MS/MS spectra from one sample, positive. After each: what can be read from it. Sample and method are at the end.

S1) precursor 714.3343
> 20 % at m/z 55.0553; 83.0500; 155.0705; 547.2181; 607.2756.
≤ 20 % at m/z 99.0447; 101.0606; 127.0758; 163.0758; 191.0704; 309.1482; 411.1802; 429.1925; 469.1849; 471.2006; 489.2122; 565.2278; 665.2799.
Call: Tentative composition C34H52NO15+. RT = 167 s.
Peak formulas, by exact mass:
- 55.0553 = C4H7+
- 83.0500 = C5H7O+
- 99.0447 = C5H7O2+
- 101.0606 = C5H9O2+
- 127.0758 = C7H11O2+
- 155.0705 = C8H11O3+
- 163.0758 = C10H11O2+
- 191.0704 = C11H11O3+
- 309.1482 = C20H21O3+
- 429.1925 = C24H29O7+
- 489.2122 = C26H33O9+
- 565.2278 = C28H37O12+
- 607.2756 = C31H43O12+
- 665.2799 = C33H45O14+ (CH7NO lost)

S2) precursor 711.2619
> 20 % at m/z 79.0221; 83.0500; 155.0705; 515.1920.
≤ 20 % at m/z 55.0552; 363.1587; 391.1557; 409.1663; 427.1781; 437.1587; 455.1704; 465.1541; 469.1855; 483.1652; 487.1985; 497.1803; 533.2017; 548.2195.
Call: By mass alone: 83.0500 C5H7O+. RT = 168 s

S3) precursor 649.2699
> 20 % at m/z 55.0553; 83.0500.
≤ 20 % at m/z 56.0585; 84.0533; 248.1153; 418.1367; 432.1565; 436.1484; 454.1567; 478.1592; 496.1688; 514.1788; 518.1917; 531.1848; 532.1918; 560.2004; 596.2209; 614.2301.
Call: Ion C32H42NO13+, likely [M+NH4]+ of C32H38O13; structure open. What was isolated is the M+1 isotope of that ion. RT = 168 s

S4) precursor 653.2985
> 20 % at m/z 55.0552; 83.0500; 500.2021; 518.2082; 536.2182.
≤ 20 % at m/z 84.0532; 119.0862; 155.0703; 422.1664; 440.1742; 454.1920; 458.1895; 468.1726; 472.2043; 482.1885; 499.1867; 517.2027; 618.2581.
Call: By mass alone: 119.0862 C9H11+, 83.0500 C5H7O+. RT = 169 s

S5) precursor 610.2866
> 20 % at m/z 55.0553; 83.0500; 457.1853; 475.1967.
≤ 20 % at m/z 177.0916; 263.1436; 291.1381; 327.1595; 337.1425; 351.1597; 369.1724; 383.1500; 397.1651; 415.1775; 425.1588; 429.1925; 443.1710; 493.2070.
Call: By mass alone: 83.0500 C5H7O+. RT = 169 s

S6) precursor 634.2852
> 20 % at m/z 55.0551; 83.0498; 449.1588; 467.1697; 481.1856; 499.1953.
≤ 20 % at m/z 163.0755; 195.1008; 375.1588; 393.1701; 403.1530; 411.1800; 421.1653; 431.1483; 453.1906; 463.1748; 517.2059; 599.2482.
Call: Ion C32H44NO12+, likely [M+NH4]+ of C32H40O12; structure open. RT = 170 s

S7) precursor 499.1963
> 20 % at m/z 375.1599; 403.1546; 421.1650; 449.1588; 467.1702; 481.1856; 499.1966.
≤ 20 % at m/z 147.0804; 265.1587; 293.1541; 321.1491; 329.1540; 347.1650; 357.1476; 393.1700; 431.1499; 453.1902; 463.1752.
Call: Ion C27H31O9+, likely [M+H]+ of C27H30O9; structure open. RT = 171 s.
Chance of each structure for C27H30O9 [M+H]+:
- COC(=O)CC1C2(C)C3=C(C)C(C4=CC(=O)OC4O)CC3OC2C2OC(=O)C3(C)C=CC(=O)C1(C)C23, p=0.15
- COC(=O)C(O)C1C2(C)CC3(O)C(C4=C(CCC5(C)C4=CC(=O)OC5c4ccoc4)C13C)C(O)C2=O, p=0.05
- none of these, p=0.80
Peak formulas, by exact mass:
- 147.0804 = C10H11O+
- 265.1587 = C19H21O+
- 293.1541 = C20H21O2+
- 321.1491 = C21H21O3+
- 329.1540 = C23H21O2+
- 347.1650 = C23H23O3+
- 375.1599 = C24H23O4+
- 393.1700 = C24H25O5+
- 403.1546 = C25H23O5+ (C2H8O4 lost)
- 421.1650 = C25H25O6+ (C2H6O3 lost)
- 431.1499 = C26H23O6+ (CH8O3 lost)
- 453.1902 = C26H29O7+ (CH2O2 lost)
- 463.1752 = C27H27O7+ (2 H2O lost)
- 467.1702 = C26H27O8+ (CH4O lost)
- 481.1856 = C27H29O8+ (H2O lost)
- 499.1966 = precursor

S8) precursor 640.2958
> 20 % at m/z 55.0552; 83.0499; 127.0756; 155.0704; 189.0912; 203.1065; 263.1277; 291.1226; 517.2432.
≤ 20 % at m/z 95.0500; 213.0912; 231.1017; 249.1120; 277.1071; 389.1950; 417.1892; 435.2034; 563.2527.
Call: Tentative composition C31H46NO13+. RT = 171 s.
Peak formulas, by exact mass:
- 55.0552 = C4H7+
- 83.0499 = C5H7O+
- 95.0500 = C6H7O+
- 127.0756 = C7H11O2+
- 155.0704 = C8H11O3+
- 189.0912 = C12H13O2+
- 203.1065 = C13H15O2+
- 213.0912 = C14H13O2+
- 231.1017 = C14H15O3+
- 249.1120 = C14H17O4+
- 263.1277 = C15H19O4+
- 277.1071 = C15H17O5+
- 291.1226 = C16H19O5+
- 435.2034 = C23H31O8+
- 517.2432 = C28H37O9+
- 563.2527 = C29H39O11+ (C2H7NO2 lost)

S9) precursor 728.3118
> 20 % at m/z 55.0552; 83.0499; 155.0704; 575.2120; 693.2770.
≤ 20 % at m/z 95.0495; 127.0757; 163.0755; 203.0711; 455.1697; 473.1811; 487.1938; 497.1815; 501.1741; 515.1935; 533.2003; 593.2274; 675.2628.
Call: Tentative composition C34H50NO16+. RT = 171 s.
Peak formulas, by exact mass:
- 55.0552 = C4H7+
- 83.0499 = C5H7O+
- 95.0495 = C6H7O+
- 127.0757 = C7H11O2+
- 155.0704 = C8H11O3+
- 163.0755 = C10H11O2+
- 203.0711 = C12H11O3+
- 473.1811 = C25H29O9+
- 693.2770 = C34H45O15+ (H2O + NH3 lost)

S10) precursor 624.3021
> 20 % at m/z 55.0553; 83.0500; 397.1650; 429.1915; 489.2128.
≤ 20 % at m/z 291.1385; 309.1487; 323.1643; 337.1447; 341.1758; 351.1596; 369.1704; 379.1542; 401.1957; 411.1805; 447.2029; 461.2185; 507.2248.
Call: Tentative composition C31H46NO12+. RT = 173 s.
Peak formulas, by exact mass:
- 55.0553 = C4H7+
- 83.0500 = C5H7O+
- 291.1385 = C20H19O2+
- 309.1487 = C20H21O3+
- 323.1643 = C21H23O3+
- 337.1447 = C21H21O4+
- 341.1758 = C21H25O4+
- 369.1704 = C22H25O5+
- 401.1957 = C23H29O6+
- 429.1915 = C24H29O7+
- 447.2029 = C24H31O8+
- 461.2185 = C25H33O8+
- 489.2128 = C26H33O9+
- 507.2248 = C26H35O10+

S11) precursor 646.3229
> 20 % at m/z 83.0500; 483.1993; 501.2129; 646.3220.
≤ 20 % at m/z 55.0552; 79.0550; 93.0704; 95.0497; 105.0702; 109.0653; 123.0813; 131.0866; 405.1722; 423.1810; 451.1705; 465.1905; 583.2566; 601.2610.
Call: By mass alone: 131.0866 C10H11+, 123.0813 C8H11O+, 109.0653 C7H9O+, 105.0702 C8H9+, 95.0497 C6H7O+, 93.0704 C7H9+, 83.0500 C5H7O+, 79.0550 C6H7+. RT = 174 s

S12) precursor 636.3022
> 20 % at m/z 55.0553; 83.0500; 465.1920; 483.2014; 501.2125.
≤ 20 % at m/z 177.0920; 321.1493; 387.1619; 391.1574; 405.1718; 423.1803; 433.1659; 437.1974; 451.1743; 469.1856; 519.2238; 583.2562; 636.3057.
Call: Tentative composition C32H46NO12+. This ion alone may not settle the call. RT = 175 s.
Peak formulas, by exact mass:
- 55.0553 = C4H7+
- 83.0500 = C5H7O+
- 177.0920 = C11H13O2+
- 321.1493 = C21H21O3+
- 501.2125 = C27H33O9+
- 519.2238 = C27H35O10+
- 583.2562 = C32H39O10+ (2 H2O + NH3 lost)
- 636.3057 = precursor

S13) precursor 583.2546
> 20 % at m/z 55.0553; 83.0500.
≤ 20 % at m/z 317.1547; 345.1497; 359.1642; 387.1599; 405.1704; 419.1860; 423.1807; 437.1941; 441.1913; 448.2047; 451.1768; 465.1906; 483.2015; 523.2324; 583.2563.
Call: Tentative composition C32H39O10+. RT = 175 s.
Peak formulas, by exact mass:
- 55.0553 = C4H7+
- 83.0500 = C5H7O+
- 405.1704 = C25H25O5+
- 423.1807 = C25H27O6+
- 441.1913 = C25H29O7+
- 465.1906 = C27H29O7+
- 483.2015 = C27H31O8+
- 523.2324 = C30H35O8+ (C2H4O2 lost)
- 583.2563 = precursor

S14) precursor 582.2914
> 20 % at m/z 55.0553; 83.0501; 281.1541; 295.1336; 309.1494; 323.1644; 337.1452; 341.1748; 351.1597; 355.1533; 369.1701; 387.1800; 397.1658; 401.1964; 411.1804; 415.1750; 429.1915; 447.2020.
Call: Tentative composition C29H44NO11+. This ion alone may not settle the call. RT = 175 s.
Peak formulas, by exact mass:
- 55.0553 = C4H7+
- 83.0501 = C5H7O+
- 281.1541 = C19H21O2+
- 295.1336 = C19H19O3+
- 309.1494 = C20H21O3+
- 341.1748 = C21H25O4+
- 387.1800 = C22H27O6+
- 401.1964 = C23H29O6+
- 447.2020 = C24H31O8+

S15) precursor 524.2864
> 20 % at m/z 107.0862; 121.1016; 135.1171; 195.1382; 277.1073; 471.2385.
≤ 20 % at m/z 93.0707; 95.0861; 119.0859; 133.1014; 147.1176; 159.1169; 163.1121; 167.1070; 393.2060; 421.2000; 439.2120; 453.2278.
Call: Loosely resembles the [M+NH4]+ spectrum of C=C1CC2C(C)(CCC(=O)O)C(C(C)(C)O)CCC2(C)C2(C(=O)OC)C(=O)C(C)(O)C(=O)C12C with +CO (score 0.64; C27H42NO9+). Candidate ion formulas, none certain: C27H42NO9+ (score 0.59, explains 96%). If C27H42NO9+: peaks explained: 471.2385 C27H35O7+, 453.2278 C27H33O6+, 439.2120 C26H31O6+, 393.2060 C25H29O4+, 277.1073 C15H17O5+, 195.1382 C12H19O2+, 167.1070 C10H15O2+, 163.1121 C11H15O+, 159.1169 C12H15+, 147.1176 C11H15+, 135.1171 C10H15+, 133.1014 C10H13+, 121.1016 C9H13+, 119.0859 C9H11+, 107.0862 C8H11+, 95.0861 C7H11+, 93.0707 C7H9+. RT = 177 s

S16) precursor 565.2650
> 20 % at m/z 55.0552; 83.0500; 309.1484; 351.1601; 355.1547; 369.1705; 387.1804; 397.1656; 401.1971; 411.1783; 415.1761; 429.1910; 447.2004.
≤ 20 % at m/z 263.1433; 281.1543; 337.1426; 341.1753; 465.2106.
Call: Tentative composition C29H41O11+. RT = 177 s.
Peak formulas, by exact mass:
- 55.0552 = C4H7+
- 83.0500 = C5H7O+
- 263.1433 = C19H19O+
- 281.1543 = C19H21O2+
- 309.1484 = C20H21O3+
- 341.1753 = C21H25O4+
- 355.1547 = C21H23O5+
- 369.1705 = C22H25O5+
- 387.1804 = C22H27O6+
- 401.1971 = C23H29O6+
- 415.1761 = C23H27O7+
- 429.1910 = C24H29O7+

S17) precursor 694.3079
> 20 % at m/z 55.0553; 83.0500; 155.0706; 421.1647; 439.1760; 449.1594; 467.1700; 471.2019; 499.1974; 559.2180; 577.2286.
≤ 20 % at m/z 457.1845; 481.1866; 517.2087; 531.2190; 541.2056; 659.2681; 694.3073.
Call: Tentative composition C34H48NO14+. RT = 177 s.
Peak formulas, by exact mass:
- 55.0553 = C4H7+
- 83.0500 = C5H7O+
- 155.0706 = C8H11O3+
- 439.1760 = C25H27O7+
- 471.2019 = C26H31O8+
- 499.1974 = C27H31O9+
- 517.2087 = C27H33O10+
- 559.2180 = C29H35O11+
- 577.2286 = C29H37O12+
- 694.3073 = precursor

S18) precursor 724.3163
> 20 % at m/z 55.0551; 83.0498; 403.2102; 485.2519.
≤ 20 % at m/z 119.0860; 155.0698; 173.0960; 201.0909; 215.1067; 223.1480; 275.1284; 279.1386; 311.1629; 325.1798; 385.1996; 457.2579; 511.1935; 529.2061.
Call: Tentative composition C35H50NO15+. RT = 179 s.
Peak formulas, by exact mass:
- 55.0551 = C4H7+
- 83.0498 = C5H7O+
- 173.0960 = C12H13O+
- 201.0909 = C13H13O2+
- 215.1067 = C14H15O2+

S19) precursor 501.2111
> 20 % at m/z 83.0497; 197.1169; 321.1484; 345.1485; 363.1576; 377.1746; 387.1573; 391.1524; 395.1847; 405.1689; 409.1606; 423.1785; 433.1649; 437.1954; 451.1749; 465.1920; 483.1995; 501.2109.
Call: Ion C27H33O9+, likely [M+H]+ of C27H32O9; structure open. RT = 179 s.
Peak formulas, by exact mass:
- 83.0497 = C5H7O+
- 197.1169 = C11H17O3+
- 321.1484 = C21H21O3+
- 377.1746 = C24H25O4+
- 433.1649 = C26H25O6+ (CH8O3 lost)
- 437.1954 = C26H29O6+ (CH2O2 + H2O lost)
- 451.1749 = C26H27O7+ (CH6O2 lost)
- 465.1920 = C27H29O7+ (2 H2O lost)
- 501.2109 = precursor

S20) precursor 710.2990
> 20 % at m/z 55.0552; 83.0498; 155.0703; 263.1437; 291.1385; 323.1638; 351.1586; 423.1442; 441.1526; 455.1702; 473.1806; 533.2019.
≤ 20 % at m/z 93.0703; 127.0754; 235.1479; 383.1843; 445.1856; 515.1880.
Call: By mass alone: 93.0703 C7H9+, 83.0498 C5H7O+. RT = 181 s

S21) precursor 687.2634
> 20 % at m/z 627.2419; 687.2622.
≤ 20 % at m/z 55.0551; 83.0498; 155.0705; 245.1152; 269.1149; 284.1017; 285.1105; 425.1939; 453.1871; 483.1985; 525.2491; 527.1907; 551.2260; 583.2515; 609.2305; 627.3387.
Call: Tentative composition C33H44NaO14+. RT = 183 s.
Peak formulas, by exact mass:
- 55.0551 = C4H7+
- 83.0498 = C5H7O+
- 155.0705 = C8H11O3+
- 245.1152 = C13H18NaO3+
- 269.1149 = C15H18NaO3+
- 285.1105 = C15H18NaO4+
- 425.1939 = C23H30NaO6+
- 483.1985 = C25H32NaO8+
- 551.2260 = C29H36NaO9+
- 583.2515 = C30H40NaO10+
- 609.2305 = C31H38NaO11+ (C2H6O3 lost)
- 627.2419 = C31H40NaO12+ (C2H4O2 lost)
- 687.2622 = precursor

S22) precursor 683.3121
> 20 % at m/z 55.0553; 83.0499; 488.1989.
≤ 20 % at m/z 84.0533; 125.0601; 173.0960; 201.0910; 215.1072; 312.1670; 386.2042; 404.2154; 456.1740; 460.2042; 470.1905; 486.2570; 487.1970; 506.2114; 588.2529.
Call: Tentative composition C33H48NO14+. What was isolated is the M+1 isotope of that ion. RT = 184 s

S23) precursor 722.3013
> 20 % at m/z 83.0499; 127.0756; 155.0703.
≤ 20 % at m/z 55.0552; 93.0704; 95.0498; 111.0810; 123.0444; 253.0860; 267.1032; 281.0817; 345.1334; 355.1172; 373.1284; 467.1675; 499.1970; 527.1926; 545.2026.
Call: Tentative composition C35H48NO15+. RT = 184 s.
Chance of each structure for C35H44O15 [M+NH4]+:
- azadirachtin M, CC=C(C)C(=O)OC1CC(OC(C)=O)C2(C(=O)OC)COC3C2C12COC(C(=O)OC)C2C(C)(C12OC1(C)C1CC2OC2OC=CC21O)C3O, p=0.18
- CC=C(C)C(=O)OC1CC(OC(C)=O)C2(C(=O)OC)COC3C2C12COC(O)(C(=O)OC)C2C(C)(C12OC1(C)C1CC2OC2OC=CC21)C3O, p=0.11
- none of these, p=0.71
Peak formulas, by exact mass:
- 55.0552 = C4H7+
- 83.0499 = C5H7O+
- 93.0704 = C7H9+
- 95.0498 = C6H7O+
- 111.0810 = C7H11O+
- 123.0444 = C7H7O2+
- 127.0756 = C7H11O2+
- 155.0703 = C8H11O3+
- 253.0860 = C16H13O3+
- 267.1032 = C17H15O3+
- 355.1172 = C20H19O6+
- 373.1284 = C20H21O7+
- 527.1926 = C28H31O10+
- 545.2026 = C28H33O11+

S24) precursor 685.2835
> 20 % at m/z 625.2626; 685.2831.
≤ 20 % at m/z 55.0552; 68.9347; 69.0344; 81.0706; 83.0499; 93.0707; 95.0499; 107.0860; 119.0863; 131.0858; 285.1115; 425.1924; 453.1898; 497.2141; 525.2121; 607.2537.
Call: Tentative composition C34H46NaO13+. RT = 187 s.
Peak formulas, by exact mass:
- 83.0499 = C5H7O+
- 107.0860 = C8H11+
- 453.1898 = C24H30NaO7+
- 625.2626 = C32H42NaO11+ (C2H4O2 lost)
- 685.2831 = precursor

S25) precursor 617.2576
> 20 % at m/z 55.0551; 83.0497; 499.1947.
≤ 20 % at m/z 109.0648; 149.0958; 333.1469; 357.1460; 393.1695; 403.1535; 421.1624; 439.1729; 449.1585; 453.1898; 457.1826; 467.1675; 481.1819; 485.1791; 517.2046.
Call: Tentative composition C32H41O12+. A better scan would help confirm this. RT = 188 s.
Peak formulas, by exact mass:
- 55.0551 = C4H7+
- 83.0497 = C5H7O+
- 149.0958 = C10H13O+

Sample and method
Sample origin: Astrotrichilia valiandra
MS platform: Q Exactive
Study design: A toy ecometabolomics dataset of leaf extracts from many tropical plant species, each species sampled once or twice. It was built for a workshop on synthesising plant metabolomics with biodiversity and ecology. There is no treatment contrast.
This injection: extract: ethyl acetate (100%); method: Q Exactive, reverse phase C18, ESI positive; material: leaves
Project: sdiv ecometabolomics toydataset
